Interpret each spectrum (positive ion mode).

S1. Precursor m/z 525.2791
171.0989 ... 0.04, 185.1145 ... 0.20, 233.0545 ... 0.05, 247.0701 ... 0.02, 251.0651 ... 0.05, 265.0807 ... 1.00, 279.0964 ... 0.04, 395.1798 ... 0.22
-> C22H47NaO10P+; most likely C22H47O10P as [M+Na]+. No structure assigned. RT = 970 s.
Fragment ions: 171.0989 = C7H16NaO3+; 185.1145 = C8H18NaO3+; 233.0545 = C7H15NaO5P+; 251.0651 = C7H17NaO6P+; 265.0807 = C8H19NaO6P+; 395.1798 = C15H33NaO8P+
Possible structures for C22H47O10P [M+Na]+ (probability): 0.19 CCCCOCCOCCOP(=O)(OCCOCCOCCC)OCCOCCOCCC (in silico); 0.81 something else

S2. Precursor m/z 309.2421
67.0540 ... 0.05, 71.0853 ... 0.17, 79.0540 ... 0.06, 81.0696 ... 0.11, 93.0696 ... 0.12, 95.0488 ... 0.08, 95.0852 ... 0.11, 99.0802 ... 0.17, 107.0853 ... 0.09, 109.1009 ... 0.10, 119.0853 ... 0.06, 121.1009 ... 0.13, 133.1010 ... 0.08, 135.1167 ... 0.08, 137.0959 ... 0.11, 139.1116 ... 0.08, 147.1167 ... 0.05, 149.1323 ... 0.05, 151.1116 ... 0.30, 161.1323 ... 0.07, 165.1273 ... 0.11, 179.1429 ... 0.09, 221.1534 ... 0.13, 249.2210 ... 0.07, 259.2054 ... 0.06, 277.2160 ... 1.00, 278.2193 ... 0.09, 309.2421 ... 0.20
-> Probably FA 18:3;O methyl ester, C19H32O3, as [M+H]+. RT = 975 s.
Fragment ions: 67.0540 = C5H7+; 71.0853 = C5H11+; 79.0540 = C6H7+; 81.0696 = C6H9+; 93.0696 = C7H9+; 95.0488 = C6H7O+; 95.0852 = C7H11+; 99.0802 = C6H11O+; 107.0853 = C8H11+; 109.1009 = C8H13+; 119.0853 = C9H11+; 121.1009 = C9H13+; 133.1010 = C10H13+; 135.1167 = C10H15+; 137.0959 = C9H13O+; 139.1116 = C9H15O+; 147.1167 = C11H15+; 149.1323 = C11H17+; 151.1116 = C10H15O+; 161.1323 = C12H17+; 165.1273 = C11H17O+; 179.1429 = C12H19O+; 221.1534 = C14H21O2+; 249.2210 = C17H29O+; 259.2054 = C18H27O+; 277.2160 = C18H29O2+; 309.2421 = precursor

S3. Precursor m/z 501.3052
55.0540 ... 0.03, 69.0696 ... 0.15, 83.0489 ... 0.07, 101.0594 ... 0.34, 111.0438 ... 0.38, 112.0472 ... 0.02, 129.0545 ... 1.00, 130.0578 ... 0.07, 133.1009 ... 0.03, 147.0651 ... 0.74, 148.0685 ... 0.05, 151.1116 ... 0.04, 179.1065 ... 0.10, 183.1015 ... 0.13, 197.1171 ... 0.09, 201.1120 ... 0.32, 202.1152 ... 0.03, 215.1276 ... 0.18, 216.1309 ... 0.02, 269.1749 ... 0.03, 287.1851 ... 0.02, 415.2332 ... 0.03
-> Tentative composition C26H45O9+. RT = 976 s.
Fragment ions: 69.0696 = C5H9+; 83.0489 = C5H7O+; 101.0594 = C5H9O2+; 111.0438 = C6H7O2+; 129.0545 = C6H9O3+; 147.0651 = C6H11O4+; 179.1065 = C11H15O2+; 183.1015 = C10H15O3+; 197.1171 = C11H17O3+; 201.1120 = C10H17O4+; 215.1276 = C11H19O4+

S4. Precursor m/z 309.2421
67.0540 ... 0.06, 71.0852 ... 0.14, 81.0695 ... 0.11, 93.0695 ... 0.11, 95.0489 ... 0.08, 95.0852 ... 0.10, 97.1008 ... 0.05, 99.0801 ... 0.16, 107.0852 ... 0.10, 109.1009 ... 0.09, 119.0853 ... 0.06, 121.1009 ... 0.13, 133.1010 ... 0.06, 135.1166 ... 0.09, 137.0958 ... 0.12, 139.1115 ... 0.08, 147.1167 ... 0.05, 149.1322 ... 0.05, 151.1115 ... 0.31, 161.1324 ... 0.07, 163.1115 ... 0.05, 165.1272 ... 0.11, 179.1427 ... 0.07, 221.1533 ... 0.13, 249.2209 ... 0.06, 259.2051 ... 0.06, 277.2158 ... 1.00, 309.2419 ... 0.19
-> Probably FA 18:3;O methyl ester, C19H32O3, as [M+H]+. RT = 977 s.
Fragment ions: 67.0540 = C5H7+; 71.0852 = C5H11+; 81.0695 = C6H9+; 93.0695 = C7H9+; 95.0489 = C6H7O+; 95.0852 = C7H11+; 97.1008 = C7H13+; 99.0801 = C6H11O+; 107.0852 = C8H11+; 109.1009 = C8H13+; 119.0853 = C9H11+; 121.1009 = C9H13+; 133.1010 = C10H13+; 135.1166 = C10H15+; 137.0958 = C9H13O+; 139.1115 = C9H15O+; 147.1167 = C11H15+; 149.1322 = C11H17+; 151.1115 = C10H15O+; 161.1324 = C12H17+; 163.1115 = C11H15O+; 165.1272 = C11H17O+; 179.1427 = C12H19O+; 221.1533 = C14H21O2+; 249.2209 = C17H29O+; 259.2051 = C18H27O+; 277.2158 = C18H29O2+; 309.2419 = precursor

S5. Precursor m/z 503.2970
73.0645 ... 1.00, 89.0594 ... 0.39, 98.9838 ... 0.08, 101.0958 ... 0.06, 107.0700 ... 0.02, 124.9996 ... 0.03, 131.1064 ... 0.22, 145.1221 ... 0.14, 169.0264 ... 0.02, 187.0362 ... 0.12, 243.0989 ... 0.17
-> Tentative composition C22H48O10P+. RT = 988 s.
Fragment ions: 73.0645 = C4H9O+; 89.0594 = C4H9O2+; 98.9838 = H4O4P+; 101.0958 = C6H13O+; 131.1064 = C7H15O2+; 145.1221 = C8H17O2+; 187.0362 = C4H12O6P+; 243.0989 = C8H20O6P+

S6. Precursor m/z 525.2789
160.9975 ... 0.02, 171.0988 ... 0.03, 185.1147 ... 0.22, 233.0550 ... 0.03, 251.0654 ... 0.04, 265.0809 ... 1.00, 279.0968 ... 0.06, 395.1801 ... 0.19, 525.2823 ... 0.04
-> C22H47NaO10P+; most likely C22H47O10P as [M+Na]+. No structure assigned. RT = 989 s.
Fragment ions: 185.1147 = C8H18NaO3+; 251.0654 = C7H17NaO6P+; 265.0809 = C8H19NaO6P+; 279.0968 = C9H21NaO6P+; 395.1801 = C15H33NaO8P+; 525.2823 = precursor
Possible structures for C22H47O10P [M+Na]+ (probability): 0.19 CCCCOCCOCCOP(=O)(OCCOCCOCCC)OCCOCCOCCC (in silico); 0.81 something else

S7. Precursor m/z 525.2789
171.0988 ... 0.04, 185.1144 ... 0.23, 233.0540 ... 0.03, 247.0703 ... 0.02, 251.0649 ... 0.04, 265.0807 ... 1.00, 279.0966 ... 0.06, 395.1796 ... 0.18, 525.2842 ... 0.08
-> C22H47NaO10P+; most likely C22H47O10P as [M+Na]+. No structure assigned. RT = 991 s.
Fragment ions: 171.0988 = C7H16NaO3+; 185.1144 = C8H18NaO3+; 265.0807 = C8H19NaO6P+; 279.0966 = C9H21NaO6P+; 395.1796 = C15H33NaO8P+; 525.2842 = precursor
Possible structures for C22H47O10P [M+Na]+ (probability): 0.19 CCCCOCCOCCOP(=O)(OCCOCCOCCC)OCCOCCOCCC (in silico); 0.81 something else

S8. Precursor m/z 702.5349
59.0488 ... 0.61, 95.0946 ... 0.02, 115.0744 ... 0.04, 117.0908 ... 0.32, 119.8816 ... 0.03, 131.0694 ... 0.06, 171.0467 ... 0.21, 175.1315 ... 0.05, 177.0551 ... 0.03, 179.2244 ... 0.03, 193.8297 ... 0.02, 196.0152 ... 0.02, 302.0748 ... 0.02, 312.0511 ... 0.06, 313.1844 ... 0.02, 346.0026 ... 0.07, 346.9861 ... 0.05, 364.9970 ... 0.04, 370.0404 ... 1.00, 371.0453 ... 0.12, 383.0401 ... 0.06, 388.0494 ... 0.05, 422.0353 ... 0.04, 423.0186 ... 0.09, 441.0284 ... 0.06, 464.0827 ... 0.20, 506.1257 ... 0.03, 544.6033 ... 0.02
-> Fragments with one fitting formula: 117.0908 C6H13O2+, 59.0488 C3H7O+. RT = 993 s

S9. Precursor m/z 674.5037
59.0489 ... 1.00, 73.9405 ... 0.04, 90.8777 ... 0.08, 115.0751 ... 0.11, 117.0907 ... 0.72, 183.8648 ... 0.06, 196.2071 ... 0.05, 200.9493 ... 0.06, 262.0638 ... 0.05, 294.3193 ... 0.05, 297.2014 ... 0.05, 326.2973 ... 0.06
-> Likely PPG (11), CC(O)COC(C)COC(C)COC(C)COC(C)COC(C)COC(C)COC(C)COC(C)COC(C)COC(C)CO (C33H68O12, [M+NH4]+). RT = 994 s.
Fragment ions: 59.0489 = C3H7O+; 115.0751 = C6H11O2+; 117.0907 = C6H13O2+
Possible structures for C33H68O12 [M+NH4]+ (probability): 0.90 PPG (11), CC(O)COC(C)COC(C)COC(C)COC(C)COC(C)COC(C)COC(C)COC(C)COC(C)COC(C)CO; 0.10 something else

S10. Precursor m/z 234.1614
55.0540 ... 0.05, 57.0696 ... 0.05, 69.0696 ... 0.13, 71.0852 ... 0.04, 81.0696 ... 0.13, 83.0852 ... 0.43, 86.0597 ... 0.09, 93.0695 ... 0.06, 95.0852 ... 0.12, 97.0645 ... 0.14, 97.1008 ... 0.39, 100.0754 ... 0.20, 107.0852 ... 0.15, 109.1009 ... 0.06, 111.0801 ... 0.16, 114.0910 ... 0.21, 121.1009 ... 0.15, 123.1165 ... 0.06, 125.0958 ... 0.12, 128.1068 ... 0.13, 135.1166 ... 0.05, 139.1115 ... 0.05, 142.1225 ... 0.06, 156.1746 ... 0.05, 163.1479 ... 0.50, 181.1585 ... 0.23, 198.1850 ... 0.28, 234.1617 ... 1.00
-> Tentative composition C12H25ClNO+. RT = 1003 s.
Fragment ions: 55.0540 = C4H7+; 57.0696 = C4H9+; 69.0696 = C5H9+; 71.0852 = C5H11+; 81.0696 = C6H9+; 83.0852 = C6H11+; 86.0597 = C4H8NO+; 93.0695 = C7H9+; 95.0852 = C7H11+; 97.0645 = C6H9O+; 97.1008 = C7H13+; 100.0754 = C5H10NO+; 107.0852 = C8H11+; 109.1009 = C8H13+; 111.0801 = C7H11O+; 114.0910 = C6H12NO+; 121.1009 = C9H13+; 123.1165 = C9H15+; 125.0958 = C8H13O+; 128.1068 = C7H14NO+; 142.1225 = C8H16NO+; 156.1746 = C10H22N+; 198.1850 = C12H24NO+; 234.1617 = precursor

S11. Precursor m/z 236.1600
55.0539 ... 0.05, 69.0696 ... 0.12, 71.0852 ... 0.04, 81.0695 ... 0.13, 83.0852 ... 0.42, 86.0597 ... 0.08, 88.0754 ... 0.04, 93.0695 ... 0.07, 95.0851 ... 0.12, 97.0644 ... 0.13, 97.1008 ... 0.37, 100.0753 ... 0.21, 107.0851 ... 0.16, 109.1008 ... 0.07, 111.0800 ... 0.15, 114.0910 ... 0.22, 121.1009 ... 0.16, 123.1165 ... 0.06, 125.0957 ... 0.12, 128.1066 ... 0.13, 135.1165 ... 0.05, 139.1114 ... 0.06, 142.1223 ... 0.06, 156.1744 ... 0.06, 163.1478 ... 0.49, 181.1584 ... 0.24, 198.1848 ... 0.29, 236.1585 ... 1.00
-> Fragments with one fitting formula: 163.1478 C12H19+, 156.1744 C10H22N+, 142.1223 C8H16NO+, 139.1114 C9H15O+, 128.1066 C7H14NO+, 125.0957 C8H13O+, 123.1165 C9H15+, 114.0910 C6H12NO+, 111.0800 C7H11O+, 109.1008 C8H13+, 100.0753 C5H10NO+, 97.1008 C7H13+, 97.0644 C6H9O+, 95.0851 C7H11+, 88.0754 C4H10NO+, 86.0597 C4H8NO+, 83.0852 C6H11+, 81.0695 C6H9+, 71.0852 C5H11+, 69.0696 C5H9+, 55.0539 C4H7+. RT = 1005 s

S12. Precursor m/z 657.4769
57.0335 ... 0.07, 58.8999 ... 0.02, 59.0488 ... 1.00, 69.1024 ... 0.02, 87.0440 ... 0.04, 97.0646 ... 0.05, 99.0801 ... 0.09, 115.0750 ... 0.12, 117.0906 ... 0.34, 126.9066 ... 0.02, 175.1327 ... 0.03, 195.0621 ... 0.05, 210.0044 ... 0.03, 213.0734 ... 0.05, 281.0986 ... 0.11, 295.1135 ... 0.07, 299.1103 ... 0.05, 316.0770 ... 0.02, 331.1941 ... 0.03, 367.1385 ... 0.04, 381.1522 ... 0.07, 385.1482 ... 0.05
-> Likely PPG (11), CC(O)COC(C)COC(C)COC(C)COC(C)COC(C)COC(C)COC(C)COC(C)COC(C)COC(C)CO (C33H68O12, [M+H]+). Class: Organooxygen compounds. RT = 1008 s.
Fragment ions: 57.0335 = C3H5O+; 59.0488 = C3H7O+; 87.0440 = C4H7O2+; 97.0646 = C6H9O+; 99.0801 = C6H11O+; 115.0750 = C6H11O2+; 117.0906 = C6H13O2+
Possible structures for C33H68O12 [M+H]+ (probability): 0.85 PPG (11), CC(O)COC(C)COC(C)COC(C)COC(C)COC(C)COC(C)COC(C)COC(C)COC(C)COC(C)CO; 0.15 something else

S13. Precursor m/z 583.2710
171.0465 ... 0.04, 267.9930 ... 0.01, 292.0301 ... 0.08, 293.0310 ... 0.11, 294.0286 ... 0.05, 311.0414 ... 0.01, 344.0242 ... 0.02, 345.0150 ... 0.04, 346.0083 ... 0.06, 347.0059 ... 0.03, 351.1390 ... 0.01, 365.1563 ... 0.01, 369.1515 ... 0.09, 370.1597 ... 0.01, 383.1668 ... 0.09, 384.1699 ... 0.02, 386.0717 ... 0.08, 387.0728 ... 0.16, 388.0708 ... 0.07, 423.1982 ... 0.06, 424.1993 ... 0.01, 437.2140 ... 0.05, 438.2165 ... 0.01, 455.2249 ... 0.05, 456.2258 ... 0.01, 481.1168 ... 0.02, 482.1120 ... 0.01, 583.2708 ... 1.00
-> The ion is C27H44NaO12+. This scan alone may not settle the call. RT = 1009 s

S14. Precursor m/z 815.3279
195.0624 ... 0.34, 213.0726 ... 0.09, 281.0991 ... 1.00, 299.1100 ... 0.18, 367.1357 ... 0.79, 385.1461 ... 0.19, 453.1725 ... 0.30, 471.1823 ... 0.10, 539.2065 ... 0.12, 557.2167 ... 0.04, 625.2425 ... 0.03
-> Likely CC(O)CC(=O)OC(C)CC(=O)OC(C)CC(=O)OC(C)CC(=O)OC(C)CC(=O)OC(C)CC(=O)OC(C)CC(=O)OC(C)CC(=O)OC(C)CC(=O)O (C36H56O19, [M+Na]+). RT = 1019 s.
Fragment ions: 195.0624 = C8H12NaO4+; 213.0726 = C8H14NaO5+; 281.0991 = C12H18NaO6+; 299.1100 = C12H20NaO7+; 367.1357 = C16H24NaO8+; 385.1461 = C16H26NaO9+; 453.1725 = C20H30NaO10+; 471.1823 = C20H32NaO11+
Possible structures for C36H56O19 [M+Na]+ (probability): 0.79 CC(O)CC(=O)OC(C)CC(=O)OC(C)CC(=O)OC(C)CC(=O)OC(C)CC(=O)OC(C)CC(=O)OC(C)CC(=O)OC(C)CC(=O)OC(C)CC(=O)O; 0.21 something else

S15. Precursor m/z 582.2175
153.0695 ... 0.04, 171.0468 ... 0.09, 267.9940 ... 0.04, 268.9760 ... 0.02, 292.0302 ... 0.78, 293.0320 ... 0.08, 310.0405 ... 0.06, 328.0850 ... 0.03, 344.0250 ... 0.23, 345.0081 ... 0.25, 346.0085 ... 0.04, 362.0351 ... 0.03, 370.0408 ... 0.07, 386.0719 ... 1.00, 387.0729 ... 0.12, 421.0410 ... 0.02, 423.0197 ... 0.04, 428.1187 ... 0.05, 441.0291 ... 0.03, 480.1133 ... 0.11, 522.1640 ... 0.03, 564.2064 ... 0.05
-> Not annotated. RT = 1019 s

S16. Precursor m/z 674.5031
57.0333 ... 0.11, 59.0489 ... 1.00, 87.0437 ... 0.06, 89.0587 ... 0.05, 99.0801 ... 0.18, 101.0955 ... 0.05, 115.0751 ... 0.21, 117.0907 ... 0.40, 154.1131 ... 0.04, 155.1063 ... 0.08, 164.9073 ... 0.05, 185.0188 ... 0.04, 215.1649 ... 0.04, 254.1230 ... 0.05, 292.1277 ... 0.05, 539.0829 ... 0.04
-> Likely PPG (11), CC(O)COC(C)COC(C)COC(C)COC(C)COC(C)COC(C)COC(C)COC(C)COC(C)COC(C)CO (C33H68O12, [M+NH4]+). RT = 1022 s.
Fragment ions: 57.0333 = C3H5O+; 59.0489 = C3H7O+; 87.0437 = C4H7O2+; 89.0587 = C4H9O2+ (piece *COC(C)CO); 99.0801 = C6H11O+; 101.0955 = C6H13O+; 115.0751 = C6H11O2+; 117.0907 = C6H13O2+; 155.1063 = C9H15O2+; 254.1230 = C9H20NO7+
Possible structures for C33H68O12 [M+NH4]+ (probability): 0.83 PPG (11), CC(O)COC(C)COC(C)COC(C)COC(C)COC(C)COC(C)COC(C)COC(C)COC(C)COC(C)CO; 0.17 something else

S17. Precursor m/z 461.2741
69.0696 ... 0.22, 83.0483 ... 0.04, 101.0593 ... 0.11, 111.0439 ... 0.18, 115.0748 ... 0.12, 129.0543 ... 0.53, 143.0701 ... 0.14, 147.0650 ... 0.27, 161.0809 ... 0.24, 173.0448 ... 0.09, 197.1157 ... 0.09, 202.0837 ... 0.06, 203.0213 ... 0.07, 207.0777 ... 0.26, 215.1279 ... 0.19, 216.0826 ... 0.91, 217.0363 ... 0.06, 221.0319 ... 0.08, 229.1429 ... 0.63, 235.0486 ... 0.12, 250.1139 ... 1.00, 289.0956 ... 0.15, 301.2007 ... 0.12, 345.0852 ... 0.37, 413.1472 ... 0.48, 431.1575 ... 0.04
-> C23H41O9+; most likely C23H40O9 as [M+H]+. No structure assigned. Much of the strong signal is not assigned to this ion. RT = 1033 s

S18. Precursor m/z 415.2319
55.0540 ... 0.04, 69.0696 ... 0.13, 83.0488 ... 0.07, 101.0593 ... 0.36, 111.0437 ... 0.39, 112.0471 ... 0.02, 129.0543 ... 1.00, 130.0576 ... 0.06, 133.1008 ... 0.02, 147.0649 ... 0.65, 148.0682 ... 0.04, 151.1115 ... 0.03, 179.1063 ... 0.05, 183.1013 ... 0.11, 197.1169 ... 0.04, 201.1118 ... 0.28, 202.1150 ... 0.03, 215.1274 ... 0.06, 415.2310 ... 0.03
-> C21H35O8+; most likely C21H34O8 as [M+H]+. No structure assigned. RT = 1041 s.
Fragment ions: 69.0696 = C5H9+; 83.0488 = C5H7O+; 101.0593 = C5H9O2+; 111.0437 = C6H7O2+; 129.0543 = C6H9O3+; 147.0649 = C6H11O4+; 179.1063 = C11H15O2+; 183.1013 = C10H15O3+; 197.1169 = C11H17O3+; 201.1118 = C10H17O4+; 215.1274 = C11H19O4+; 415.2310 = precursor

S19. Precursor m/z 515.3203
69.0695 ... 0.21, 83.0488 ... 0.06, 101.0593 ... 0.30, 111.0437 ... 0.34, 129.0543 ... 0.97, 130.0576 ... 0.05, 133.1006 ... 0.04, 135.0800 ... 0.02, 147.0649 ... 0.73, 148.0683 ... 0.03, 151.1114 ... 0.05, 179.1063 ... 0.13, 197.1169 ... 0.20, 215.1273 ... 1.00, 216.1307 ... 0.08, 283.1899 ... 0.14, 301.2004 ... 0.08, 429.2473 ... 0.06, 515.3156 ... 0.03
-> Candidate ion formulas, none certain: C27H47O9+ 0.84. Under C27H47O9+: main product ions: 429.2473 C22H37O8+, 301.2004 C16H29O5+, 283.1899 C16H27O4+, 215.1273 C11H19O4+, 197.1169 C11H17O3+, 179.1063 C11H15O2+, 151.1114 C10H15O+, 147.0649 C6H11O4+, 129.0543 C6H9O3+, 111.0437 C6H7O2+, 101.0593 C5H9O2+, 83.0488 C5H7O+, 69.0695 C5H9+. RT = 1042 s

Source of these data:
Mass spectrometer: Q Exactive
Study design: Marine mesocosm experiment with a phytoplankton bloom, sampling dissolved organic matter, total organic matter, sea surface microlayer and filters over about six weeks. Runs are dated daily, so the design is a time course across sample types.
Run type: blank
Dataset: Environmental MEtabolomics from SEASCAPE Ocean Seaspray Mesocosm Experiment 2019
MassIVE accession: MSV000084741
